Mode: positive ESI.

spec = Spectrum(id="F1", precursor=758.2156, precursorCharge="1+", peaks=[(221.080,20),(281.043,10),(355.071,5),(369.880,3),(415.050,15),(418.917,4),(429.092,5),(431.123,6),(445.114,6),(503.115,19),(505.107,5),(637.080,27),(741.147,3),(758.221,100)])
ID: Likely siloxane background ion. A better scan would help confirm this. Eluted at 3.6 min.

spec = Spectrum(id="F2", precursor=559.5140, precursorCharge="1+", peaks=[(105.944,1),(177.123,1,"C10H18NaO+"),(242.281,1,"C16H36N+"),(559.516,100,"precursor")])
ID: Ion C34H68N2NaO2+, likely [M+Na]+ of C34H68N2O2; structure open. This ion alone may not settle the call. Eluted at 3.7 min.

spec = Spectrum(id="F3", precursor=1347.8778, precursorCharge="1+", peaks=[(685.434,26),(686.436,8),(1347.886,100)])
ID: Composition C84H126NaO8P2+; not identified further. This ion alone may not settle the call. Eluted at 3.7 min.

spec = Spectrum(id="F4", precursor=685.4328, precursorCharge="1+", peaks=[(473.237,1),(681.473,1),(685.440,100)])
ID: Composition C42H63NaO4P+; not identified further. This ion alone may not settle the call. Eluted at 3.8 min.

spec = Spectrum(id="F5", precursor=663.4504, precursorCharge="1+", peaks=[(58.039,6),(309.274,12),(428.280,6),(439.197,9),(439.218,11),(495.264,28,"C30H40O4P+ (C12H24 lost)"),(496.265,19),(551.322,53,"C34H48O4P+ (C8H16 lost)"),(552.329,11),(553.329,6),(607.391,72,"C38H56O4P+ (C4H8 lost)"),(608.395,54),(609.397,14),(663.449,100,"precursor")])
ID: [M+H]+ of C42H63O4P, probably Tris(2,4-di-tert-butylphenyl)phosphate, CC(C)(C)c1ccc(OP(=O)(Oc2ccc(C(C)(C)C)cc2C(C)(C)C)Oc2ccc(C(C)(C)C)cc2C(C)(C)C)c(C(C)(C)C)c1. Class: Organic phosphoric acids and derivatives. Eluted at 3.8 min.
Structure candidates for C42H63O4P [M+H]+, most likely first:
  0.86 Tris(2,4-di-tert-butylphenyl)phosphate, CC(C)(C)c1ccc(OP(=O)(Oc2ccc(C(C)(C)C)cc2C(C)(C)C)Oc2ccc(C(C)(C)C)cc2C(C)(C)C)c(C(C)(C)C)c1
  0.14 not listed

spec = Spectrum(id="F6", precursor=537.5311, precursorCharge="1+", peaks=[(254.242,1),(256.263,1),(281.293,15,"C18H37N2+"),(282.276,15,"C18H36NO+"),(283.284,2),(286.294,1),(299.306,13,"C18H39N2O+"),(299.375,1),(300.304,5),(314.795,1),(328.350,1),(535.590,2),(537.534,100,"precursor")])
ID: [M+H]+ of C34H68N2O2; a weak lead is N-[2-(hexadecanoylamino)ethyl]hexadecanamide, CCCCCCCCCCCCCCCC(=O)NCCNC(=O)CCCCCCCCCCCCCCC or something close to it. Class: Fatty Acyls. Eluted at 3.8 min.
Structure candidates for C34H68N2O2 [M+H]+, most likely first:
  0.56 N-[2-(hexadecanoylamino)ethyl]hexadecanamide, CCCCCCCCCCCCCCCC(=O)NCCNC(=O)CCCCCCCCCCCCCCC
  0.44 not listed

spec = Spectrum(id="F7", precursor=262.1266, precursorCharge="1+", peaks=[(55.017,20,"C3H3O+"),(57.034,100,"C3H5O+"),(57.070,12,"C4H9+"),(58.066,67,"C3H8N+"),(60.080,25,"C3H10N+"),(73.028,82,"C3H5O2+ (C8H15NO4 lost)"),(101.023,12,"C4H5O3+ (C7H15NO3 lost)"),(102.094,7),(104.105,10),(117.014,9),(131.034,9,"C5H7O4+ (C6H13NO2 lost)"),(174.070,13),(224.123,8),(232.146,8)])
ID: Best ion formula, uncertain: C11H20NO6+. A better scan would help confirm this. Eluted at 4.0 min.

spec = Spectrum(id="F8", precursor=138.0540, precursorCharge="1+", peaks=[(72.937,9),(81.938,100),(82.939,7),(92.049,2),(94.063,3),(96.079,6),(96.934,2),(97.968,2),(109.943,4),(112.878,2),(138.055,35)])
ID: Composition C7H8NO2+; not identified further. A better scan would help confirm this. Much of the strong signal is not assigned to this ion. Eluted at 4.1 min.

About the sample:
Organism or sample type: Antarctic bacteria
Instrument: Agilent QTOF
Study design: Antarctic bacterial strains were grown in several culture media and exposed to elicitors (sodium nitroprusside, lipopolysaccharide, coculture) to activate silent secondary metabolite production. Ethyl acetate extracts were profiled by LC-QTOF-MS/MS and molecular networking, with uninoculated media as controls.
Preparation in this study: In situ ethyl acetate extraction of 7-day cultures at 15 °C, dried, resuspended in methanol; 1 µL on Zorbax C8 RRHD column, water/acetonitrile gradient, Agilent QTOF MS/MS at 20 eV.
Medium: YES
Treatment: sodium nitroprusside (SNP)
Title: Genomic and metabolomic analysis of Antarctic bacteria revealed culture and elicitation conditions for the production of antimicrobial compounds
Keywords: Metabolome, Antarctic, Bacteria
